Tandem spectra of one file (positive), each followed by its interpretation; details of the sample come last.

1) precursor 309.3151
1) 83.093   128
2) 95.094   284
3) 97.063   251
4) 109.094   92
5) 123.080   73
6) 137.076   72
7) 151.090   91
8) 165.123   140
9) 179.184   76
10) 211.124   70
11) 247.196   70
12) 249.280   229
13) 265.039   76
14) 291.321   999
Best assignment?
No confident match or formula. RT = 35.9 min

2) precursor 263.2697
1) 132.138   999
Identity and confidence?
Tentative composition C14H35N2O2+. Confidence 0.60. RT = 35.9 min.
Fragment ions: 132.138 = C7H18NO+ (C7H17NO lost)

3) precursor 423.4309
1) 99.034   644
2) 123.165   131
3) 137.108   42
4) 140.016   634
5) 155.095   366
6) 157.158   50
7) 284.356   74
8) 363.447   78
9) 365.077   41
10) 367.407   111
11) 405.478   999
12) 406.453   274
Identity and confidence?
Tentative composition C27H55N2O+. This scan alone may not settle the call. Some main peaks are unassigned, so the spectrum may be mixed. RT = 36.2 min

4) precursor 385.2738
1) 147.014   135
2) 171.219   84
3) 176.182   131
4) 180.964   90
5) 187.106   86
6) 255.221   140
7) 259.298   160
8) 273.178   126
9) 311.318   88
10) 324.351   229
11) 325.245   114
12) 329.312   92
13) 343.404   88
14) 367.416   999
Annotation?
Ion formula C25H37O3+; adduct and structure open. This scan alone may not settle the call. Some main peaks are unassigned, so the spectrum may be mixed. RT = 36.2 min

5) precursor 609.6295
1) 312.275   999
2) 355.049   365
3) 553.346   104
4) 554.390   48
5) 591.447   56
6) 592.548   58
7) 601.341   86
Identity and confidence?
Reads as siloxane background ion. This scan alone may not settle the call. Confidence 0.93. RT = 36.3 min

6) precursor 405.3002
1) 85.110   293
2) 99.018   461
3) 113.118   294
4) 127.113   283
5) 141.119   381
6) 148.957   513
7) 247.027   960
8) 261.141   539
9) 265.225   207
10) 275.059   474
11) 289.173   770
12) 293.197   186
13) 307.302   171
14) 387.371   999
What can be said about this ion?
Tentative composition C25H41O4+. This scan alone may not settle the call. Some main peaks are unassigned, so the spectrum may be mixed. RT = 36.3 min

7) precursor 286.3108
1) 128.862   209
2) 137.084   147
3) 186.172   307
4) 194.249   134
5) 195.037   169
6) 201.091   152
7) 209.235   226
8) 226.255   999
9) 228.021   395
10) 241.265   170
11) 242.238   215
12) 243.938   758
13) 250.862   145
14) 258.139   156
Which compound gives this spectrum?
Tentative composition C18H40NO+. This scan alone may not settle the call. Some main peaks are unassigned, so the spectrum may be mixed. RT = 36.4 min

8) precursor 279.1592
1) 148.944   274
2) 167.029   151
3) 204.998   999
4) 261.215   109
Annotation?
Ion formula C16H23O4+; adduct and structure open. This scan alone may not settle the call. Some main peaks are unassigned, so the spectrum may be mixed. RT = 36.4 min

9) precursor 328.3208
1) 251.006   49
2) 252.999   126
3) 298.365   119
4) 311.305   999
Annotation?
Ion formula C20H42NO2+; adduct and structure open. Some main peaks are unassigned, so the spectrum may be mixed. RT = 36.5 min

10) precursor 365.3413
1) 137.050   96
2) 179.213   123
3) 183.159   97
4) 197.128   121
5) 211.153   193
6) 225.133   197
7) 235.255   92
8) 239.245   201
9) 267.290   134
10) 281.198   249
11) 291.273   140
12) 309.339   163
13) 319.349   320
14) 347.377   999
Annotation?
Ion formula C24H45O2+; adduct and structure open. This scan alone may not settle the call. Some main peaks are unassigned, so the spectrum may be mixed. RT = 36.5 min

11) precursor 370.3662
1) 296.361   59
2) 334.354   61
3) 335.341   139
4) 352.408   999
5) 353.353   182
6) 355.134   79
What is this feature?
Tentative composition C23H48NO2+. This scan alone may not settle the call. Some main peaks are unassigned, so the spectrum may be mixed. RT = 36.6 min

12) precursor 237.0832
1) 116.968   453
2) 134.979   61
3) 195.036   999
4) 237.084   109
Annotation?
Reads as calcium adduct ion (CaC8H21O3S+). Confidence 0.93. RT = 36.6 min

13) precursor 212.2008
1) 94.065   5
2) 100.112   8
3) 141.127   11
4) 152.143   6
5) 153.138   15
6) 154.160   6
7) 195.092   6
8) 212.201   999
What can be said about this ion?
C13H26NO+; most likely C13H25NO as [M+H]+. No structure assigned. This scan alone may not settle the call. Confidence 0.70. RT = 36.8 min.
Fragment ions: 94.065 = C6H8N+ (C7H18O lost); 100.112 = C6H14N+ (C7H12O lost); 141.127 = C9H17O+ (C4H9N lost); 152.143 = C10H18N+ (C3H8O lost); 154.160 = C10H20N+ (C3H6O lost); 212.201 = precursor

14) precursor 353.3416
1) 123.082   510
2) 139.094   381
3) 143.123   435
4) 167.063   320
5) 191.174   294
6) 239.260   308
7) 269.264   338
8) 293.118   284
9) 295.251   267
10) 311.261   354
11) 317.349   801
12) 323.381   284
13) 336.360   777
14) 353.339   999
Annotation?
Tentative composition C23H45O2+. This scan alone may not settle the call. Some main peaks are unassigned, so the spectrum may be mixed. RT = 36.8 min

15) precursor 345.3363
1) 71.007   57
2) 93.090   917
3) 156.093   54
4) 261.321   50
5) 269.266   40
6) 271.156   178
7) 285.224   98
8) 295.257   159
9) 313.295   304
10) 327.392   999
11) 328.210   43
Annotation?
Tentative composition C21H45O3+. This scan alone may not settle the call. Some main peaks are unassigned, so the spectrum may be mixed. RT = 36.9 min

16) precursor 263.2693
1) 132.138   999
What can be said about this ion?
Tentative composition C14H35N2O2+. Confidence 0.74. RT = 36.9 min.
Fragment ions: 132.138 = C7H18NO+ (C7H17NO lost)

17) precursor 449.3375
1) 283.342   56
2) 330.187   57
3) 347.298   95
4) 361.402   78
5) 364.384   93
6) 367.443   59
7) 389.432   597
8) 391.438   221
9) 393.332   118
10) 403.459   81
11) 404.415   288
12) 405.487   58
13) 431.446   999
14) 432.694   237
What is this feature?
Tentative composition C26H45N2O4+. This scan alone may not settle the call. Some main peaks are unassigned, so the spectrum may be mixed. RT = 37.0 min

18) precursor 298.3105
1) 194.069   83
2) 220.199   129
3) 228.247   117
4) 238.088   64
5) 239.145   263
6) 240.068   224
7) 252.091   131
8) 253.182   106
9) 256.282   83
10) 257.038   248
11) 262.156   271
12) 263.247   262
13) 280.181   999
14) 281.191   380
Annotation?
Tentative composition C19H40NO+. RT = 37.1 min

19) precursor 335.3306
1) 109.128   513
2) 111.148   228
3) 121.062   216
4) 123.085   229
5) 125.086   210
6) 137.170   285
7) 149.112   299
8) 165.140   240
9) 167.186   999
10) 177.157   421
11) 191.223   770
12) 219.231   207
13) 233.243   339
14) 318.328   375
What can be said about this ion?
Ion formula C23H43O+; adduct and structure open. This scan alone may not settle the call. Some main peaks are unassigned, so the spectrum may be mixed. RT = 37.1 min

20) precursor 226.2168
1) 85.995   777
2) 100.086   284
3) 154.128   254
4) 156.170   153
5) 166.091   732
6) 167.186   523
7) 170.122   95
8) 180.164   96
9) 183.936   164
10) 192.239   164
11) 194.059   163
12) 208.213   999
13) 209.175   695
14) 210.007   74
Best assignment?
Tentative composition C14H28NO+. This scan alone may not settle the call. Some main peaks are unassigned, so the spectrum may be mixed. RT = 37.2 min

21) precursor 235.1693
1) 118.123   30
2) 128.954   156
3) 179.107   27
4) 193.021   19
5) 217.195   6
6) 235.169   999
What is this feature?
Tentative composition C15H23O2+. This spectrum alone may not be enough to confirm it. RT = 37.2 min

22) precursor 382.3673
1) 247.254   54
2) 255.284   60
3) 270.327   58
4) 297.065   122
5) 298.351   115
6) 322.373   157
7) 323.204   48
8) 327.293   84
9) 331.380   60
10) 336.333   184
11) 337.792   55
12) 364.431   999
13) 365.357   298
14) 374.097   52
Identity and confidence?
Tentative composition C24H48NO2+. This scan alone may not settle the call. Some main peaks are unassigned, so the spectrum may be mixed. RT = 37.4 min

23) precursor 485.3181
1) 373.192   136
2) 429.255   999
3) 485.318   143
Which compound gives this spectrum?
Tentative composition C30H46O3P+. Confidence 0.60. RT = 37.4 min.
Fragment ions: 373.192 = C22H30O3P+ (C8H16 lost); 429.255 = C26H38O3P+ (C4H8 lost); 485.318 = precursor

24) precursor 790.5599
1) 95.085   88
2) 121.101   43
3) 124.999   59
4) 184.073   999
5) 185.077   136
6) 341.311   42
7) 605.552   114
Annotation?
C42H81NO10P+; most likely C42H80NO10P as [M+H]+. No structure assigned. Confidence 0.89. RT = 37.4 min.
Fragment ions: 95.085 = C7H11+; 121.101 = C9H13+; 124.999 = C2H6O4P+; 184.073 = C5H15NO4P+; 605.552 = C39H73O4+ (C3H8NO6P lost)

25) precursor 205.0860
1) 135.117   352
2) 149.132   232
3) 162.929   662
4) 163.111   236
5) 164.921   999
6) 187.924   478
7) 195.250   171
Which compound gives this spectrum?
Reads as inorganic or metal-containing ion. This scan alone may not settle the call. Confidence 0.78. RT = 37.4 min

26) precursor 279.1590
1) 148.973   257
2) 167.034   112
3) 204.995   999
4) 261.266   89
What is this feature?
Ion formula C16H23O4+; adduct and structure open. This scan alone may not settle the call. Some main peaks are unassigned, so the spectrum may be mixed. RT = 37.5 min

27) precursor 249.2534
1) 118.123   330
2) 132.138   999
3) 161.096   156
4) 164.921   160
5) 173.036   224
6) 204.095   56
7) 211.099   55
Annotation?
By mass alone: 132.138 C7H18NO+, 118.123 C6H16NO+. RT = 37.6 min

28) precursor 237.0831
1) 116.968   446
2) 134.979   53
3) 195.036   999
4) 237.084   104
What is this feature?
Reads as calcium adduct ion (CaC8H21O3S+). Confidence 0.93. RT = 37.7 min

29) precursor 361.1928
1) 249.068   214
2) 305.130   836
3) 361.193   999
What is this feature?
Tentative composition C21H30O3P+. Likely class: Benzene and substituted derivatives. Confidence 0.63. RT = 37.8 min.
Candidates for C21H29O3P [M+H]+, with the chance of each: 10% CC(C)(C)c1ccc(OP(C)(=O)Oc2ccc(C(C)(C)C)cc2)cc1; 3% CC(C)(C)c1ccccc1OP(C)(=O)Oc1ccccc1C(C)(C)C (in silico); 87% none of these
Fragment ions: 249.068 = C13H14O3P+ (C8H16 lost); 305.130 = C17H22O3P+ (C4H8 lost); 361.193 = precursor

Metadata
Sample origin: Homo sapiens
Acquired on: LTQ Orbitrap Velos
Study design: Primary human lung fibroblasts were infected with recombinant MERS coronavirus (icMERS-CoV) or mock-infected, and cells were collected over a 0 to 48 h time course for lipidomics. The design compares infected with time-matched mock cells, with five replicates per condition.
This injection: treatment: mock infection (no virus); material: primary lung fibroblasts; time: 36 h; method: lipidomics LC-MS/MS, positive mode, HSS T3, LTQ Orbitrap Velos
Title: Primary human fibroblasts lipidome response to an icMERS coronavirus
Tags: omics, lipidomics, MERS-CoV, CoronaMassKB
